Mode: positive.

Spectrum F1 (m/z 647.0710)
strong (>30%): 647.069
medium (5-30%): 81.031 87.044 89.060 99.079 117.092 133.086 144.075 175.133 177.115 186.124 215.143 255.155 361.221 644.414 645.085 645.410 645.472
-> Small ions: 133.086 C6H13O3+, 89.060 C4H9O2+, 87.044 C4H7O2+. Often a marker: 133.086 (polyethylene glycol unit), 89.060 (polyethylene glycol unit); isomers are possible. No formula scored well. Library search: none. Retention time: 7.2 min.

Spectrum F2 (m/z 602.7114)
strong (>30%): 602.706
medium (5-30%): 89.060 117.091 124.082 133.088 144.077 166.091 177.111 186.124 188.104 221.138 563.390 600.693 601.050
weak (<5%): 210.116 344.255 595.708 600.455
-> Small ions: 117.091 C6H13O2+, 89.060 C4H9O2+. Often a marker: 89.060 (polyethylene glycol unit); isomers are possible. No formula scored well. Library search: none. Retention time: 7.2 min.

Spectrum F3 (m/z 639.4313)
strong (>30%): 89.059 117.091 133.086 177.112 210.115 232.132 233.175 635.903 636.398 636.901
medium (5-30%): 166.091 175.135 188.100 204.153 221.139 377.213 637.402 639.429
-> Small ions: 133.086 C6H13O3+, 117.091 C6H13O2+, 89.059 C4H9O2+. Often a marker: 133.086 (polyethylene glycol unit), 89.059 (polyethylene glycol unit); isomers are possible. No formula scored well. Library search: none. Retention time: 7.4 min.

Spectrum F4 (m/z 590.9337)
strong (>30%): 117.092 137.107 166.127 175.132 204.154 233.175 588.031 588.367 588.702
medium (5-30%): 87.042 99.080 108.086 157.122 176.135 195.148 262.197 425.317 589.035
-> Small ions: 157.122 C9H17O2+, 137.107 C8H13N2+. No formula scored well. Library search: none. Retention time: 7.3 min.

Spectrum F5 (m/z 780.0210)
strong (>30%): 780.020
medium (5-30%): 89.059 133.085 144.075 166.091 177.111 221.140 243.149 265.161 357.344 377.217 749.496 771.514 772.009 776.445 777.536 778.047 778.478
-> Small ions: 89.059 C4H9O2+. Often a marker: 89.059 (polyethylene glycol unit); isomers are possible. No formula scored well. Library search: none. Retention time: 7.3 min.

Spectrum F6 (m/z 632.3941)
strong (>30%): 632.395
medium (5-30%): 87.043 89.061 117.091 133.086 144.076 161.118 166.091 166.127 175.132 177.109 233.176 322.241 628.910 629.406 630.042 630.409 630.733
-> Small ions: 144.076 C5H10N3O2+, 133.086 C6H13O3+, 117.091 C6H13O2+. Often a marker: 133.086 (polyethylene glycol unit); isomers are possible. No formula scored well. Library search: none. Retention time: 7.2 min.

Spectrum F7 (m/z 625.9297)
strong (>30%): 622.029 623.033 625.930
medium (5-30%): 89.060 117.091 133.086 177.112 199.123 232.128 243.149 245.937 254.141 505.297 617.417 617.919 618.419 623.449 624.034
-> Small ions: 133.086 C6H13O3+, 117.091 C6H13O2+, 89.060 C4H9O2+. Often a marker: 133.086 (polyethylene glycol unit), 89.060 (polyethylene glycol unit); isomers are possible. No formula scored well. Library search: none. Retention time: 7.4 min.

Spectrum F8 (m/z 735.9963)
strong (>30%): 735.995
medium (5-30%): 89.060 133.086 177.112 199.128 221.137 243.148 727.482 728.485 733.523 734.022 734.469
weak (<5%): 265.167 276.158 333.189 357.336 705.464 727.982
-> Small ions: 133.086 C6H13O3+, 89.060 C4H9O2+. Often a marker: 133.086 (polyethylene glycol unit), 89.060 (polyethylene glycol unit); isomers are possible. No formula scored well. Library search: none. Retention time: 7.3 min.

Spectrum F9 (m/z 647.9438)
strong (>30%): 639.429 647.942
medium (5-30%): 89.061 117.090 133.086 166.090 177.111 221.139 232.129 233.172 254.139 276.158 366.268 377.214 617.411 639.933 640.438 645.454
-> Small ions: 133.086 C6H13O3+. Often a marker: 133.086 (polyethylene glycol unit); isomers are possible. No formula scored well. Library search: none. Retention time: 7.4 min.

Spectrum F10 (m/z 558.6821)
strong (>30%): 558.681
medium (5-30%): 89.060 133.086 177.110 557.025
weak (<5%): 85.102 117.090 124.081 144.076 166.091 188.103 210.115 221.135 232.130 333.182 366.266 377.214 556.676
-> Small ions: 144.076 C5H10N3O2+, 133.086 C6H13O3+, 89.060 C4H9O2+. Often a marker: 133.086 (polyethylene glycol unit), 89.060 (polyethylene glycol unit); isomers are possible. No formula scored well. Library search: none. Retention time: 7.3 min.

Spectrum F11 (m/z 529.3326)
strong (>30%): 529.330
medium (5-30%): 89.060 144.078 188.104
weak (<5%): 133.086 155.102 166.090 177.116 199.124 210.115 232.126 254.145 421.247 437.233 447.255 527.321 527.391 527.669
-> Small ions: 133.086 C6H13O3+, 89.060 C4H9O2+. Often a marker: 133.086 (polyethylene glycol unit), 89.060 (polyethylene glycol unit); isomers are possible. No formula scored well. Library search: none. Retention time: 7.3 min.

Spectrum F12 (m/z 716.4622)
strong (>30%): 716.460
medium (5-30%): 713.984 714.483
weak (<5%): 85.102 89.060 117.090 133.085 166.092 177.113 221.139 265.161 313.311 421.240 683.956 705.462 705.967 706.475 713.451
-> Tentative composition C34H70NO12S+. A better scan would help confirm this. Retention time: 7.3 min.

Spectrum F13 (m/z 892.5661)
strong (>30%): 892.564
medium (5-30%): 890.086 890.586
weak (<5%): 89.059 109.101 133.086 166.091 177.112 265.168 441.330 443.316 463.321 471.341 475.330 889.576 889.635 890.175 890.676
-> Small ions: 133.086 C6H13O3+, 109.101 C8H13+. Often a marker: 133.086 (polyethylene glycol unit); isomers are possible. No formula scored well. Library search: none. Retention time: 7.2 min.

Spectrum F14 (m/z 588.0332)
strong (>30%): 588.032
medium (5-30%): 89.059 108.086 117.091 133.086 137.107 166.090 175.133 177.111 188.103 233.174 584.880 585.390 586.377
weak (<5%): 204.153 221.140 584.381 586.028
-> Small ions: 137.107 C8H13N2+, 133.086 C6H13O3+, 117.091 C6H13O2+, 89.059 C4H9O2+. Often a marker: 133.086 (polyethylene glycol unit), 89.059 (polyethylene glycol unit); isomers are possible. No formula scored well. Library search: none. Retention time: 7.2 min.

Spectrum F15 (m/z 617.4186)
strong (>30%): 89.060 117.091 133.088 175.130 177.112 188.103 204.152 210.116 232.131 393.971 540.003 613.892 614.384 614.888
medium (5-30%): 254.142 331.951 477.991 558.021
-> Small ions: 117.091 C6H13O2+, 89.060 C4H9O2+. Often a marker: 89.060 (polyethylene glycol unit); isomers are possible. No formula scored well. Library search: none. Retention time: 7.4 min.

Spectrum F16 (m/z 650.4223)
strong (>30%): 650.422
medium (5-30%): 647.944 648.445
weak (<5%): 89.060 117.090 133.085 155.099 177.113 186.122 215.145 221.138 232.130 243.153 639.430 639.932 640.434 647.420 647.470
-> Small ions: 89.060 C4H9O2+. Often a marker: 89.060 (polyethylene glycol unit); isomers are possible. No formula scored well. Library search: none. Retention time: 7.4 min.

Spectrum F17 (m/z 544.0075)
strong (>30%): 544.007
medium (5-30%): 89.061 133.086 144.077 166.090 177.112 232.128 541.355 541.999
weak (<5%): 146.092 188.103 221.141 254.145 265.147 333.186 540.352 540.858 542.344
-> Small ions: 146.092 C5H12N3O2+, 133.086 C6H13O3+. Often a marker: 133.086 (polyethylene glycol unit); isomers are possible. No formula scored well. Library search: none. Retention time: 7.3 min.

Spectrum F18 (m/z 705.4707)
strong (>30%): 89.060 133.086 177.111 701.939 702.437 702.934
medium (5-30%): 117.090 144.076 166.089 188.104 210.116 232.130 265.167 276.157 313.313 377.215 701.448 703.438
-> Small ions: 133.086 C6H13O3+, 89.060 C4H9O2+. Often a marker: 133.086 (polyethylene glycol unit), 89.060 (polyethylene glycol unit); isomers are possible. No formula scored well. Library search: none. Retention time: 7.3 min.

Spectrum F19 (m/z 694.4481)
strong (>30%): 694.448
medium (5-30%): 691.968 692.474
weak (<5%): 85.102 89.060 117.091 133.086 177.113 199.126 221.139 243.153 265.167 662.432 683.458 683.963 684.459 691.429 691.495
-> Small ions: 133.086 C6H13O3+, 117.091 C6H13O2+, 89.060 C4H9O2+, 85.102 C6H13+. Often a marker: 133.086 (polyethylene glycol unit), 89.060 (polyethylene glycol unit); isomers are possible. No formula scored well. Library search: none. Retention time: 7.4 min.

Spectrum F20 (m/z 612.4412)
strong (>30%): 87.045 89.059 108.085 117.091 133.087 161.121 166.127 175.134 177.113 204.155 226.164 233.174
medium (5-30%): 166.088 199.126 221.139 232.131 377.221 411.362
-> Small ions: 117.091 C6H13O2+, 89.059 C4H9O2+. Often a marker: 89.059 (polyethylene glycol unit); isomers are possible. No formula scored well. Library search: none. Retention time: 7.2 min.

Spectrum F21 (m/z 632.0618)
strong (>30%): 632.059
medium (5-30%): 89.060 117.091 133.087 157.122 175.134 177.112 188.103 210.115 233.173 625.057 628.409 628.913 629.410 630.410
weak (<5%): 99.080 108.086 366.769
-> Small ions: 157.122 C9H17O2+, 117.091 C6H13O2+, 99.080 C6H11O+, 89.060 C4H9O2+. Often a marker: 89.060 (polyethylene glycol unit); isomers are possible. No formula scored well. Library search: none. Retention time: 7.2 min.

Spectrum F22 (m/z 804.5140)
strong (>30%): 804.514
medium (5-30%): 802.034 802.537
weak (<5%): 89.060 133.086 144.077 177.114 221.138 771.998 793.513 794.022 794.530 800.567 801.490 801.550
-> Small ions: 133.086 C6H13O3+, 89.060 C4H9O2+. No formula scored well. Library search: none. Retention time: 7.3 min.

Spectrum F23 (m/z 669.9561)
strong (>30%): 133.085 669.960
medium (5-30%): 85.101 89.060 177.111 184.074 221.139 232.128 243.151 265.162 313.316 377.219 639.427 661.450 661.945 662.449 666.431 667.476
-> Small ions: 89.060 C4H9O2+, 85.101 C6H13+. Often a marker: 89.060 (polyethylene glycol unit); isomers are possible. No formula scored well. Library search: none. Retention time: 7.4 min.

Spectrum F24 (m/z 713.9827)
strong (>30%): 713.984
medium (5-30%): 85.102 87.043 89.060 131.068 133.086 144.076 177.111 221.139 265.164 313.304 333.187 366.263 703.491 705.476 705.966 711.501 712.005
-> Small ions: 144.076 C5H10N3O2+, 133.086 C6H13O3+, 89.060 C4H9O2+, 85.102 C6H13+. Often a marker: 133.086 (polyethylene glycol unit), 89.060 (polyethylene glycol unit); isomers are possible. No formula scored well. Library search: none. Retention time: 7.3 min.

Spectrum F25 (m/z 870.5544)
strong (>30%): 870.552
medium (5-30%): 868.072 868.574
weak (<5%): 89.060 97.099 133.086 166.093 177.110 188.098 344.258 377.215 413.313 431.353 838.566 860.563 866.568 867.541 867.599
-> Small ions: 133.086 C6H13O3+, 89.060 C4H9O2+. Often a marker: 133.086 (polyethylene glycol unit); isomers are possible. No formula scored well. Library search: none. Retention time: 7.2 min.
